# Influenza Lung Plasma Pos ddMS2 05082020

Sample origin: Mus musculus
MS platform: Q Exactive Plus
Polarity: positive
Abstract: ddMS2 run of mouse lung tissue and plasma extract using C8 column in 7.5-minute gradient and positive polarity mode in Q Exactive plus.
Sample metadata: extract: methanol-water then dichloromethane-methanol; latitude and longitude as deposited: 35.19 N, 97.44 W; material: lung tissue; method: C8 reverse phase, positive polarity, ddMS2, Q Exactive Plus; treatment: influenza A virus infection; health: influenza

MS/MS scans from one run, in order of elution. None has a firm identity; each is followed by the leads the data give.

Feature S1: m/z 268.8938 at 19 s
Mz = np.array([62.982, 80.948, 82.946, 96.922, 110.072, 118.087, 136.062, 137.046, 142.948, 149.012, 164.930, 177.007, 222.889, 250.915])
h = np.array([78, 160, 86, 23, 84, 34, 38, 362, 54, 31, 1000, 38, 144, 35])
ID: Mass differences fit CH2O2 to 222.889. Formula: undetermined. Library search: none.

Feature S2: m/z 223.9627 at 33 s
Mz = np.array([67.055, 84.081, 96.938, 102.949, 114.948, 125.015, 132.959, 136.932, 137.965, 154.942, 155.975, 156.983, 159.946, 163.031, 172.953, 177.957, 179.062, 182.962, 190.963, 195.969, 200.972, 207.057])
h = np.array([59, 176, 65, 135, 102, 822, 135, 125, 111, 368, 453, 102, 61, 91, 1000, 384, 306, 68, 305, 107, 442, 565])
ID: Mass differences fit CO to 195.969. Formula: undetermined. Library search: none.

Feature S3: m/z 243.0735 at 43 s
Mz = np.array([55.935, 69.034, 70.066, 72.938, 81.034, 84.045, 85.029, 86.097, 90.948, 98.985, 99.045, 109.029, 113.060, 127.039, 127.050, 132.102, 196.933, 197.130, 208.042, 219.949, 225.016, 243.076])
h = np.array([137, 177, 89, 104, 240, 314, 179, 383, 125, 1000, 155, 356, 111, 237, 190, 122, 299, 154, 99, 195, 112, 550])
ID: Tentative composition C11H12N2NaO3+. Another ion of the same compound would help confirm this. Confidence 0.78.

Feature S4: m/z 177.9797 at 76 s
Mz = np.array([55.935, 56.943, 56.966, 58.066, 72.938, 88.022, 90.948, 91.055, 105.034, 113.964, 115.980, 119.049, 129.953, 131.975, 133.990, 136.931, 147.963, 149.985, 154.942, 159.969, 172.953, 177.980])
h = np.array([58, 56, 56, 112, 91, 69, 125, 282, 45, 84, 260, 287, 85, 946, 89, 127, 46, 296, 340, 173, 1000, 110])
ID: Reads as inorganic or metal-containing ion. Confidence 0.80.

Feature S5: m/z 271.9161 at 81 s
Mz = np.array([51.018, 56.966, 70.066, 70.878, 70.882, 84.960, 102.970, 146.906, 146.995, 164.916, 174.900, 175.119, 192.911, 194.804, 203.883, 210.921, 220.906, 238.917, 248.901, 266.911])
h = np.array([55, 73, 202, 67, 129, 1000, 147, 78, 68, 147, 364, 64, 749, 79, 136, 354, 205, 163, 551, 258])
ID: Reads as inorganic or metal-containing ion. Confidence 0.80.

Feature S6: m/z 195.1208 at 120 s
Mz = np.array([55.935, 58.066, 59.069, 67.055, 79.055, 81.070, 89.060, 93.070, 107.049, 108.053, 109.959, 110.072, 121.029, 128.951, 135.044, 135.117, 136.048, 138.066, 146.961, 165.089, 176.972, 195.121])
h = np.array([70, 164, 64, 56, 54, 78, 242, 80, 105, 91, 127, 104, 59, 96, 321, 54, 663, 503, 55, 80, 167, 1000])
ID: Mass differences fit C3H9N to 136.048. By mass alone: 135.117 C10H15+, 93.070 C7H9+, 81.070 C6H9+, 79.055 C6H7+, 67.055 C5H7+, 58.066 C3H8N+. Formula: undetermined. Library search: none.

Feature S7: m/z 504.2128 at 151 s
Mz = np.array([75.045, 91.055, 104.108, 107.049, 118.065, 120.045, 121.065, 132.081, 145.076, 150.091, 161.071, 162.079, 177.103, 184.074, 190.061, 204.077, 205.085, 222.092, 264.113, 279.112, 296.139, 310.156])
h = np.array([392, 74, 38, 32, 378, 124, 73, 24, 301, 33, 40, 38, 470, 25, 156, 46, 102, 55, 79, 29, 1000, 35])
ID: By mass alone: 145.076 C9H9N2+, 121.065 C8H9O+, 118.065 C8H8N+, 91.055 C7H7+, 75.045 C3H7O2+. Formula: undetermined. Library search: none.

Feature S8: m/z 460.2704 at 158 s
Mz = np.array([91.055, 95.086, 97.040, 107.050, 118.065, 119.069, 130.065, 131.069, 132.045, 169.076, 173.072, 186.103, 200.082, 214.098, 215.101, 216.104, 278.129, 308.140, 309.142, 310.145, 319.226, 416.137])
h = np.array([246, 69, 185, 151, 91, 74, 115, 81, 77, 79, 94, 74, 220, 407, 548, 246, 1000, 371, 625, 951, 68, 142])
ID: By mass alone: 130.065 C9H8N+, 118.065 C8H8N+, 107.050 C7H7O+, 97.040 C4H5N2O+, 95.086 C7H11+, 91.055 C7H7+. Formula: undetermined. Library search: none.

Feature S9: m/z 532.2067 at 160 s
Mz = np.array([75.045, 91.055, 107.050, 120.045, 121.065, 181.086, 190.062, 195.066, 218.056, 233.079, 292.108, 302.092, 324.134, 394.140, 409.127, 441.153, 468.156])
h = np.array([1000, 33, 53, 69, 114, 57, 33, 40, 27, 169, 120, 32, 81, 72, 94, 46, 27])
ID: By mass alone: 121.065 C8H9O+, 107.050 C7H7O+, 75.045 C3H7O2+. Formula candidates: C29H30N3O7+ (score 0.18, explains 94%). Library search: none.

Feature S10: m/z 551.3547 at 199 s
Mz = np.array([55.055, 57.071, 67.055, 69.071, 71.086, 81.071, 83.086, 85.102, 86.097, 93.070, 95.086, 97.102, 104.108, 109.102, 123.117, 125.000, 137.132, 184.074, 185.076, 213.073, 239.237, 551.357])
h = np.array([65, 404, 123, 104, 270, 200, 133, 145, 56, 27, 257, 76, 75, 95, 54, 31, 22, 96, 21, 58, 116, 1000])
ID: By mass alone: 95.086 C7H11+, 85.102 C6H13+, 83.086 C6H11+, 81.071 C6H9+, 71.086 C5H11+, 69.071 C5H9+, 67.055 C5H7+, 57.071 C4H9+. Formula: undetermined. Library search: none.

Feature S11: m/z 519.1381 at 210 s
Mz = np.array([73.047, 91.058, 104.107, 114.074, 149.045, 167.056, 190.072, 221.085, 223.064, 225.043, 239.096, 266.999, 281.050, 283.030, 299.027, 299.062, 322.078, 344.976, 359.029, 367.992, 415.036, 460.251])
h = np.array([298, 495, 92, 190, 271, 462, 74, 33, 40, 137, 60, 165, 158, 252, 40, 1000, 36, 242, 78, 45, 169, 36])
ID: By mass alone: 149.045 C5H9O5+, 104.107 C5H14NO+. Formula: undetermined. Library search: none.

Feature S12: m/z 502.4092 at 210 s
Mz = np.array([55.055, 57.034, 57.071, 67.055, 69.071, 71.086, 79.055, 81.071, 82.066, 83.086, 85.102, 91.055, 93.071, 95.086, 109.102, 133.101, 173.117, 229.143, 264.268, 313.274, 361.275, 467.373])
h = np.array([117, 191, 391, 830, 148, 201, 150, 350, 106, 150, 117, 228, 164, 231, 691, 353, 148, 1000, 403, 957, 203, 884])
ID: The ion is C28H56NO6+. Confidence 1.00.

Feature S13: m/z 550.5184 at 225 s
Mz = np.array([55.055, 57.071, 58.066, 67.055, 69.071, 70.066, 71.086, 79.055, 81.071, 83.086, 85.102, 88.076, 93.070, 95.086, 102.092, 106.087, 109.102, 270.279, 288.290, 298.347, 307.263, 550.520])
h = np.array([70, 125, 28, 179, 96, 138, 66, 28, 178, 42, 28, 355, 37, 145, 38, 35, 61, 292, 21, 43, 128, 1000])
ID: By mass alone: 95.086 C7H11+, 88.076 C4H10NO+, 81.071 C6H9+, 70.066 C4H8N+, 69.071 C5H9+, 67.055 C5H7+, 57.071 C4H9+, 55.055 C4H7+. Formula: undetermined. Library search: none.

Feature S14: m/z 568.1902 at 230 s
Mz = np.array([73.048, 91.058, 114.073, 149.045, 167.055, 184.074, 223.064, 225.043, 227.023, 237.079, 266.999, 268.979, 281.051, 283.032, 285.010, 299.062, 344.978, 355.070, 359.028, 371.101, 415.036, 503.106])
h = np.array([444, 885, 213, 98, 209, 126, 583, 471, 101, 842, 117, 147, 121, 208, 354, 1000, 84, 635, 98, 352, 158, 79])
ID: By mass alone: 149.045 C5H9O5+. Formula: undetermined. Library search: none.

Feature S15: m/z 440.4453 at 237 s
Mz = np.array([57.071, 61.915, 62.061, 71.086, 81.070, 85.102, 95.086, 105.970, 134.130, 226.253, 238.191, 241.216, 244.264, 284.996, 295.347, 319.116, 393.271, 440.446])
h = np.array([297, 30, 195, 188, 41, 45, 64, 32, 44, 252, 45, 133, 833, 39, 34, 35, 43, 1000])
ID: C28H58NO2+; most likely C28H57NO2 as [M+H]+. No structure assigned. Confidence 0.86.

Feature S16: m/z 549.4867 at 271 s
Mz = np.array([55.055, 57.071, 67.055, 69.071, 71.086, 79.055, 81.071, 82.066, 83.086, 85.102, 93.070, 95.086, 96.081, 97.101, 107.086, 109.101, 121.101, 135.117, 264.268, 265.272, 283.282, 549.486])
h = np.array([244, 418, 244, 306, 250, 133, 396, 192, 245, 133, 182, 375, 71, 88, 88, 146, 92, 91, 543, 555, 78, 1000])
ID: By mass alone: 95.086 C7H11+, 83.086 C6H11+, 81.071 C6H9+, 71.086 C5H11+, 69.071 C5H9+, 67.055 C5H7+, 57.071 C4H9+, 55.055 C4H7+. Formula: undetermined. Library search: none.

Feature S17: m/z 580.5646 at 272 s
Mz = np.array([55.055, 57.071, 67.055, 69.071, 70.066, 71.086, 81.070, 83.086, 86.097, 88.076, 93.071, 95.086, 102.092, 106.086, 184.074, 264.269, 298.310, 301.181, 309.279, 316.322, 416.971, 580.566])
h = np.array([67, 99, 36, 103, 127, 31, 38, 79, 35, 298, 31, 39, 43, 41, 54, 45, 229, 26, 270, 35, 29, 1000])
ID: Tentative composition C37H74NO3+. Confidence 0.71.
Candidates for C37H74NO3 [M]+, with the chance of each: CCCCCCCCC=CCCCCCCCC(=O)OCC[N+](C)(CCO)CCCCCCCCCCCCCC (in silico) 15% | none of these 85%

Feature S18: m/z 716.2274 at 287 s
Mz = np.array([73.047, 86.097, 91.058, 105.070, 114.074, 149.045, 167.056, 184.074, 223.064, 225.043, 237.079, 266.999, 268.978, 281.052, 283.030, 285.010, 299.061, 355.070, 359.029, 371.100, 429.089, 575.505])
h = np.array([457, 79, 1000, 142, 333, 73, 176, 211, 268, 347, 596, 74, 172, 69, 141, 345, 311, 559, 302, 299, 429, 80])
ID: Reads as siloxane background ion. Confidence 0.95.

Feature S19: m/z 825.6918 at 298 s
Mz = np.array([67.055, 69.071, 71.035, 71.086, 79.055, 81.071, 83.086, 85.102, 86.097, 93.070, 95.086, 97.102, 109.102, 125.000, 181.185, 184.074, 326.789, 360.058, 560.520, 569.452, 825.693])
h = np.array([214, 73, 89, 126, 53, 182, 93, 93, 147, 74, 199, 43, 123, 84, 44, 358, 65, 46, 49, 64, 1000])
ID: By mass alone: 109.102 C8H13+, 95.086 C7H11+, 86.097 C5H12N+, 85.102 C6H13+, 83.086 C6H11+, 81.071 C6H9+, 71.086 C5H11+, 67.055 C5H7+. Formula: undetermined. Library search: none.

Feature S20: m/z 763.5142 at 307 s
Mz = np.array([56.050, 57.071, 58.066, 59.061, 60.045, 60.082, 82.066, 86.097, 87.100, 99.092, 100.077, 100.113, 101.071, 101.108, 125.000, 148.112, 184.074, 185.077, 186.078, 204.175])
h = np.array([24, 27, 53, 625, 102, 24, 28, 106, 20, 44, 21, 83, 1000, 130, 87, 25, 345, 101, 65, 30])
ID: By mass alone: 101.108 C5H13N2+, 101.071 C4H9N2O+, 100.113 C6H14N+, 86.097 C5H12N+, 60.045 C2H6NO+, 59.061 C2H7N2+, 58.066 C3H8N+. Formula: undetermined. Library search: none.

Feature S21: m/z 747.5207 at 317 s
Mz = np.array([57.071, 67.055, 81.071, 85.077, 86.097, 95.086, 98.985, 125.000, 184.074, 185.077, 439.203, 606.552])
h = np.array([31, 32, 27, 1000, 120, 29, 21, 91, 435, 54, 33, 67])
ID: By mass alone: 86.097 C5H12N+, 85.077 C4H9N2+. Formula: undetermined. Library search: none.

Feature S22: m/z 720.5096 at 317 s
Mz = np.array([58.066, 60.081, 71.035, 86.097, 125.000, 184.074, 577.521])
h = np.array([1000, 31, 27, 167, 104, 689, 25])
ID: By mass alone: 86.097 C5H12N+, 58.066 C3H8N+. Formula: undetermined. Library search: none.

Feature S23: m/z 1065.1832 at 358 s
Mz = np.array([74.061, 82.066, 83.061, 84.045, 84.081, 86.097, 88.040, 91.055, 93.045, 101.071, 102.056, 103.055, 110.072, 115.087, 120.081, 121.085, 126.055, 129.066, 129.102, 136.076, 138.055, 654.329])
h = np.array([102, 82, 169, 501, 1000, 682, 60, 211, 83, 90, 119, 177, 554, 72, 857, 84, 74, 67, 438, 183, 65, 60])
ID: By mass alone: 120.081 C8H10N+, 110.072 C5H8N3+, 103.055 C8H7+, 91.055 C7H7+, 86.097 C5H12N+, 84.081 C5H10N+, 84.045 C4H6NO+, 83.061 C4H7N2+. Formula: undetermined. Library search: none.
